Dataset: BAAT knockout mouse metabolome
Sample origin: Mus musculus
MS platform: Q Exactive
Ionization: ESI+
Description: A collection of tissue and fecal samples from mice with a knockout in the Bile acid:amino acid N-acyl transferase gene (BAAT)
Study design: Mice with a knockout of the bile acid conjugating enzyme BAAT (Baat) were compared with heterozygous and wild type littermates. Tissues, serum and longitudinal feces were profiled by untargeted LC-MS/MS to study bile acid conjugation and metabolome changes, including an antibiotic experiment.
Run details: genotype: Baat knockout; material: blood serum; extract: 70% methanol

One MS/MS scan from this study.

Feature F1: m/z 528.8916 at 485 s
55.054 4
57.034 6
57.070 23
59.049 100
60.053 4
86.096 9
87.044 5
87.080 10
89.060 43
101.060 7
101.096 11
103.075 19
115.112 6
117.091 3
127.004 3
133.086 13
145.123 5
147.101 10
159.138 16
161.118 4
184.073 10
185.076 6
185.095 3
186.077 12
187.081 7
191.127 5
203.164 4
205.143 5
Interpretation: Fragments with one fitting formula: 159.138 C9H19O2+, 147.101 C7H15O3+, 145.123 C8H17O2+, 133.086 C6H13O3+, 115.112 C7H15O+, 103.075 C5H11O2+, 101.096 C6H13O+, 101.060 C5H9O2+, 89.060 C4H9O2+, 87.080 C5H11O+, 87.044 C4H7O2+, 86.096 C5H12N+, 59.049 C3H7O+, 57.070 C4H9+, 57.034 C3H5O+.
